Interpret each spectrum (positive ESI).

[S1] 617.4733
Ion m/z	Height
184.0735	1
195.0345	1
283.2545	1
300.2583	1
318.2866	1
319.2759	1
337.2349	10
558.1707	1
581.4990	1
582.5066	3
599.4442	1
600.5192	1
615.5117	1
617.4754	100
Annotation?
Best ion formula, uncertain: C36H66NaO6+. RT 3.1 min.

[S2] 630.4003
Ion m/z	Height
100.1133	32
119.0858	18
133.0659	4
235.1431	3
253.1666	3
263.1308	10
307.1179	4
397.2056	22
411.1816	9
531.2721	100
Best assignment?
Fragments with one fitting formula: 119.0858 C9H11+, 100.1133 C6H14N+. No confident formula. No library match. RT 3.1 min.

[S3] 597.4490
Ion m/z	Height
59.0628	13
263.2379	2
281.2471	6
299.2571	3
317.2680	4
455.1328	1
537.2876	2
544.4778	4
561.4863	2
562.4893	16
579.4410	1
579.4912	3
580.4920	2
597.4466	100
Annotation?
Best ion formula, uncertain: C36H62NaO5+. Another ion of the same compound would help confirm this. RT 3.0 min.

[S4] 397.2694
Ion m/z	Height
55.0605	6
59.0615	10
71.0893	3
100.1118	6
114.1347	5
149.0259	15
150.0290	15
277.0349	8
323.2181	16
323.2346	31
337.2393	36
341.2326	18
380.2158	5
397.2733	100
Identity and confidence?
Fragments with one fitting formula: 100.1118 C6H14N+, 59.0615 C2H7N2+. Ranked ion formulas (unconfirmed): C21H37N2O5+ (56% of fragment height). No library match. RT 3.8 min.

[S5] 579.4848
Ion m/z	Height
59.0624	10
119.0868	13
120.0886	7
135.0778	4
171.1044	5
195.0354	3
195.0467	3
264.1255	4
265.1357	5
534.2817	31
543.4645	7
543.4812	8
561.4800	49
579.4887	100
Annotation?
Mass differences fit 2 H2O to 543.4645. Peaks explained: 561.4800 C38H61N2O+, 543.4645 C38H59N2+, 119.0868 C9H11+. Best ion formula, uncertain: C38H63N2O2+. RT 3.1 min.

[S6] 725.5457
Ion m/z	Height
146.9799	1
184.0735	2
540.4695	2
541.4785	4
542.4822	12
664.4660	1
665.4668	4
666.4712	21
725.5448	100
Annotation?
Mass differences fit C3H9N to 666.4712. Tentatively the lipid SM 34:2;O2 (C39H77N2O6P, [M+Na]+). The selected precursor is its M+2 isotope peak. RT 5.4 min.

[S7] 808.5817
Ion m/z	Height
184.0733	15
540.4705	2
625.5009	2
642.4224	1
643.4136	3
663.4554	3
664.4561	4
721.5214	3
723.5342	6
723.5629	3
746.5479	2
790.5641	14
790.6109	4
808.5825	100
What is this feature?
Probably PC 38:5, C46H82NO8P, as [M+H]+. RT 5.4 min.

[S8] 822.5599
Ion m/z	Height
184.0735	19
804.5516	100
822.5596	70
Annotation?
Mass differences fit H2O to 804.5516. Fragment formulas: 804.5516 C46H79NO8P+, 184.0735 C5H15NO4P+. Probably PC 38:6;O, C46H80NO9P, as [M+H]+. RT 4.4 min.

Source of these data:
Run type: pooled QC
Method: positive mode
Study: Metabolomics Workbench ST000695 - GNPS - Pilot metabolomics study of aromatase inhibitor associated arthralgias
